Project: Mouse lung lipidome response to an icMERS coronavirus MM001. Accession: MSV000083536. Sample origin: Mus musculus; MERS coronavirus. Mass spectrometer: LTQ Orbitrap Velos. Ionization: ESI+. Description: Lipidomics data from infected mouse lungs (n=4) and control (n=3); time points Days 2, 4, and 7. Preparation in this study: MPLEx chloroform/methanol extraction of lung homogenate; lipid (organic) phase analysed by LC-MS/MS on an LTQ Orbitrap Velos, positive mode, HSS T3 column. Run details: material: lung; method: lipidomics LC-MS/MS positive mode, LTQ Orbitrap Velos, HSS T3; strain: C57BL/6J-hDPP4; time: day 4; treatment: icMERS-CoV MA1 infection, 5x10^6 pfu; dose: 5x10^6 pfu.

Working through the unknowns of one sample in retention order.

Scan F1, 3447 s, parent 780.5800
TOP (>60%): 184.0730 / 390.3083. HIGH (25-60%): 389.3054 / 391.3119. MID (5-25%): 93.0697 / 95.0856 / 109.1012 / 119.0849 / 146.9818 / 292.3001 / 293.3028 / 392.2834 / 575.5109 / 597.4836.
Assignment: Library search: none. No formula scored well. Fragments with one fitting formula: 109.1012 C8H13+, 95.0856 C7H11+, 93.0697 C7H9+.

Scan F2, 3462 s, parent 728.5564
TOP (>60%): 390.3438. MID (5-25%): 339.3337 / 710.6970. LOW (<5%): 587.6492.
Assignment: Composition C41H79NO7P+; not identified further. A better scan would help confirm this. Confidence 0.98.

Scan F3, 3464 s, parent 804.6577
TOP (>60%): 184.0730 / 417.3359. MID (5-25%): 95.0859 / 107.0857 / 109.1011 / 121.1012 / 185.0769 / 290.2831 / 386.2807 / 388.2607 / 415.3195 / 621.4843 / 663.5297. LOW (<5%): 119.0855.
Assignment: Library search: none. No formula scored well. Fragments with one fitting formula: 121.1012 C9H13+, 109.1011 C8H13+, 107.0857 C8H11+, 95.0859 C7H11+.

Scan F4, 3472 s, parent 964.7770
TOP (>60%): 93.0699 [C7H9+] / 95.0856 [C7H11+] / 121.1011 [C9H13+] / 277.2160 [C18H29O2+]. HIGH (25-60%): 91.0543 [C7H7+] / 105.0699 [C8H9+] / 107.0855 [C8H11+] / 109.1012 [C8H13+] / 119.0854 [C9H11+] / 133.1011 [C10H13+] / 139.1116 [C9H15O+] / 147.1168 [C11H15+] / 165.1272 [C11H17O+] / 295.2265 [C18H31O3+].
Assignment: Best ion formula, uncertain: C57H106NO10+.

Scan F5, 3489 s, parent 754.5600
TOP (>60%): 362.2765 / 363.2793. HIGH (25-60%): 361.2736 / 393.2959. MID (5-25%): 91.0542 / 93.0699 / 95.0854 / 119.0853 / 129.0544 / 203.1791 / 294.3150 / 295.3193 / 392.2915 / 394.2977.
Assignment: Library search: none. No formula scored well. Fragments with one fitting formula: 119.0853 C9H11+, 95.0854 C7H11+, 93.0699 C7H9+, 91.0542 C7H7+. Commonly read as 91.0542 (benzyl or tropylium), though other structures fit.

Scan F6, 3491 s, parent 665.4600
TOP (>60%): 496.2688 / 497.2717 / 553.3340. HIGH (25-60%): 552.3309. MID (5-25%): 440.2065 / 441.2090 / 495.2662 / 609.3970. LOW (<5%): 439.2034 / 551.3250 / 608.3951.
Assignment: Best ion formula, uncertain: C42H64O4P+. The selected precursor is its M+2 isotope peak.

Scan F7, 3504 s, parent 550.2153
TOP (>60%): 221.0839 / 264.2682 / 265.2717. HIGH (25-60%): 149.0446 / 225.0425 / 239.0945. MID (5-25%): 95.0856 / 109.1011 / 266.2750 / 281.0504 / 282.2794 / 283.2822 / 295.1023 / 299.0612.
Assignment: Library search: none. No formula scored well. Fragments with one fitting formula: 109.1011 C8H13+, 95.0856 C7H11+.

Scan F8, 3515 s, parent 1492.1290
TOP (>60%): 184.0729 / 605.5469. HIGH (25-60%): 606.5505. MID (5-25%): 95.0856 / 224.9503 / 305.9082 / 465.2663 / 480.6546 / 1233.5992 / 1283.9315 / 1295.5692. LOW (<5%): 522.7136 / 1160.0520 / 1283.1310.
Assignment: Best ion formula, uncertain: C82H161N2O16P2+. This ion alone may not settle the call. Much of the strong signal is not assigned to this ion.

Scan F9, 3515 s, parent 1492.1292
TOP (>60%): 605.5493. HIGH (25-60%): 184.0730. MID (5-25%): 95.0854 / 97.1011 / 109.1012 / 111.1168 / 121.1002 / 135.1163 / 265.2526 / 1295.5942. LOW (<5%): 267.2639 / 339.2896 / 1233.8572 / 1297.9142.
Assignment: Best ion formula, uncertain: C82H161N2O16P2+. This ion alone may not settle the call. Much of the strong signal is not assigned to this ion.

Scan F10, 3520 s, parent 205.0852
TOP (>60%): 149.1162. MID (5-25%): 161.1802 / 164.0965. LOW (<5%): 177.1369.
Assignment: Best ion formula, uncertain: C12H13O3+. Much of the strong signal is not assigned to this ion.

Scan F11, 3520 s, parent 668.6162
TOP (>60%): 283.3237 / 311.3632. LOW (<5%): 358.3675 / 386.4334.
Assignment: Best ion formula, uncertain: C41H82NO5+.

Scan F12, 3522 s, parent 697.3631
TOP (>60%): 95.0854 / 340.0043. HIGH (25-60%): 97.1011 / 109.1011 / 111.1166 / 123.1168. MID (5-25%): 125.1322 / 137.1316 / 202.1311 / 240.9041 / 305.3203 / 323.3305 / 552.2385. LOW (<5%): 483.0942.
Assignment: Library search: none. No formula scored well. Fragments with one fitting formula: 125.1322 C9H17+, 123.1168 C9H15+, 111.1166 C8H15+, 109.1011 C8H13+, 97.1011 C7H13+, 95.0854 C7H11+.

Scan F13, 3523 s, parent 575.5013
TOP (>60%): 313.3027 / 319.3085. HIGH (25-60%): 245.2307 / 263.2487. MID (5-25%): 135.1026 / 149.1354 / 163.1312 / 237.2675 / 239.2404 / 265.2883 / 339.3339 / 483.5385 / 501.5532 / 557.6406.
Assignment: Best ion formula, uncertain: C37H67O4+.

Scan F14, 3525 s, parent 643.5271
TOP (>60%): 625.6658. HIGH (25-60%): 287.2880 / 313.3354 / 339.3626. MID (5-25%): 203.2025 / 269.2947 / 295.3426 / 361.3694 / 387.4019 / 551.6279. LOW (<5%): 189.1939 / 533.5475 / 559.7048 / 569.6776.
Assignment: Composition C41H71O5+; not identified further. A better scan would help confirm this. Much of the strong signal is not assigned to this ion.

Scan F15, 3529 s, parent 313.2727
TOP (>60%): 313.2734 [precursor]. MID (5-25%): 95.0855 [C7H11+] / 109.1011 [C8H13+] / 257.2470 [C16H33O2+ (loss of C3H4O)]. LOW (<5%): 97.1012 [C7H13+] / 103.0754 [C5H11O2+] / 111.1168 [C8H15+] / 117.0911 [C6H13O2+] / 123.1167 [C9H15+] / 125.1325 [C9H17+] / 137.1323 [C10H17+] / 151.1475 [C11H19+] / 221.2263 [C16H29+ (loss of C3H8O3)] / 239.2366 [C16H31O+ (loss of C3H6O2)].
Assignment: Probably MG 16:0, C19H38O4, as [M+H-H2O]+. Confidence 0.74.

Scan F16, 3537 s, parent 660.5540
TOP (>60%): 339.2889 [C21H39O3+]. MID (5-25%): 91.0542 [C7H7+] / 93.0696 [C7H9+] / 95.0855 [C7H11+] / 105.0701 [C8H9+] / 109.1010 [C8H13+] / 119.0860 [C9H11+] / 121.1013 [C9H13+] / 133.1017 [C10H13+] / 135.1169 [C10H15+] / 203.1791 [C15H23+] / 269.2265 [C20H29+] / 287.2359 [C20H31O+] / 361.2731 [C23H37O3+].
Assignment: Best ion formula, uncertain: C41H74NO5+.

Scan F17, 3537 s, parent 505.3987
TOP (>60%): 95.0856 [C7H11+] / 109.1012 [C8H13+] / 123.1169 [C9H15+]. HIGH (25-60%): 97.1017 [C7H13+] / 111.1169 [C8H15+] / 137.1314 [C10H17+] / 180.2124 / 200.1813 / 232.1694 [C15H22NO+] / 266.2278 / 284.9201 / 319.0906 / 447.2894 / 487.4803.
Assignment: Best ion formula, uncertain: C30H53N2O4+. Confidence 0.65.

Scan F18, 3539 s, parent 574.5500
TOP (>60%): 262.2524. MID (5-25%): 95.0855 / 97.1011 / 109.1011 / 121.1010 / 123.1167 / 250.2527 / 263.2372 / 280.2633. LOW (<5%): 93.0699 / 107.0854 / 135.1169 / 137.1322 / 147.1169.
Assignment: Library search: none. Candidate ion formulas, none certain: C38H72NO2+ (score 0.49, explains 100%). Fragments with one fitting formula: 123.1167 C9H15+, 121.1010 C9H13+, 109.1011 C8H13+, 97.1011 C7H13+, 95.0855 C7H11+.

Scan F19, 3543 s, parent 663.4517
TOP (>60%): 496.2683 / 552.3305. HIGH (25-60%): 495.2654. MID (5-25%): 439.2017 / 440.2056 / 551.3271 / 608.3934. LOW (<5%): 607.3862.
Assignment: [M+H]+ of C42H63O4P; best candidate, uncertain: Tris(2,4-di-tert-butylphenyl)phosphate, CC(C)(C)c1ccc(OP(=O)(Oc2ccc(C(C)(C)C)cc2C(C)(C)C)Oc2ccc(C(C)(C)C)cc2C(C)(C)C)c(C(C)(C)C)c1. Much of the strong signal is not assigned to this ion.

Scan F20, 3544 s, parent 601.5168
TOP (>60%): 601.5182 [precursor]. HIGH (25-60%): 95.0856 [C7H11+] / 109.1012 [C8H13+] / 264.2684. MID (5-25%): 97.1012 [C7H13+] / 121.1011 [C9H13+] / 123.1168 [C9H15+] / 135.1167 [C10H15+] / 149.1323 [C11H17+] / 262.2526 / 263.2393 / 265.2712 / 527.4818 [C36H63O2+ (loss of C3H6O2)] / 545.4924 [C36H65O3+ (loss of C3H4O)].
Assignment: Best ion formula, uncertain: C39H69O4+. This ion alone may not settle the call. Confidence 0.69.

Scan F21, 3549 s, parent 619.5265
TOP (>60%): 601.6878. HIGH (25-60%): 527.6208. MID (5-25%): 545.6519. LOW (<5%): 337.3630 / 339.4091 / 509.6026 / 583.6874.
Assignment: Composition C39H71O5+; not identified further. A better scan would help confirm this. Much of the strong signal is not assigned to this ion.

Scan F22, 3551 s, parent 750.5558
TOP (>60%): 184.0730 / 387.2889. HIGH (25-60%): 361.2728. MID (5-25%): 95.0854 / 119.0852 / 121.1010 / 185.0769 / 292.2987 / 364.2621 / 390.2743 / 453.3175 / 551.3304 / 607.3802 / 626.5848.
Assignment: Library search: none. No formula scored well. Fragments with one fitting formula: 121.1010 C9H13+, 119.0852 C9H11+, 95.0854 C7H11+.

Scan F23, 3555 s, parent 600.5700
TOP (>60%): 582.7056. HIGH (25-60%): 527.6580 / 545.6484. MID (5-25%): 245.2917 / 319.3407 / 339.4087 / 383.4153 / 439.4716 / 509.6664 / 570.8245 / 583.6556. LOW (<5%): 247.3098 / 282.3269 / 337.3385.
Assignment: Best ion formula, uncertain: C40H74NO2+. A better scan would help confirm this. Much of the strong signal is not assigned to this ion.

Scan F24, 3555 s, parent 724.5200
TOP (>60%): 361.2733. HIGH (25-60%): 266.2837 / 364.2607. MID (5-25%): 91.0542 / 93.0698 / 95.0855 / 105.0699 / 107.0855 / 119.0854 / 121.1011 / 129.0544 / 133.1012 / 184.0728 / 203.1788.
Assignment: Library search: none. Candidate ion formulas, none certain: C37H74NO12+ (score 0.09, explains 96%). Fragments with one fitting formula: 133.1012 C10H13+, 121.1011 C9H13+, 119.0854 C9H11+, 107.0855 C8H11+, 105.0699 C8H9+, 95.0855 C7H11+, 93.0698 C7H9+, 91.0542 C7H7+.

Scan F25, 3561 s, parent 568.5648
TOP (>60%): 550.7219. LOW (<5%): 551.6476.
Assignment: Composition C36H74NO3+; not identified further. Much of the strong signal is not assigned to this ion.

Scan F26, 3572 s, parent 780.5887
TOP (>60%): 364.3241. HIGH (25-60%): 417.4120 [C29H53O+]. MID (5-25%): 390.3574 [C22H48NO4+] / 392.3809 / 639.6613 / 762.7097. LOW (<5%): 266.3358 / 389.3519 / 391.4108.
Assignment: Composition C45H83NO7P+; not identified further. Likely class: Glycerophospholipids. A better scan would help confirm this. Confidence 0.96.

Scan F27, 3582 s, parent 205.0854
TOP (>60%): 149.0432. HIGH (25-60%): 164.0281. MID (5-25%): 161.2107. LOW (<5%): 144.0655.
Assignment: Best ion formula, uncertain: C12H13O3+. Much of the strong signal is not assigned to this ion.

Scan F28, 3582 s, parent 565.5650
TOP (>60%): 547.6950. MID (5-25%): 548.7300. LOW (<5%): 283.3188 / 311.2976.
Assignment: Composition C36H73N2O2+; not identified further. A better scan would help confirm this. Much of the strong signal is not assigned to this ion.

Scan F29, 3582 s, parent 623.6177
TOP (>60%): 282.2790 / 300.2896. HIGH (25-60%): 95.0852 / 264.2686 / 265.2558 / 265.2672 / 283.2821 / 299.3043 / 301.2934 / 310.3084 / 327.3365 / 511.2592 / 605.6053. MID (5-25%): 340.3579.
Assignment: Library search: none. No formula scored well. Losses from the precursor: H2O to 605.6053. Fragments with one fitting formula: 95.0852 C7H11+.
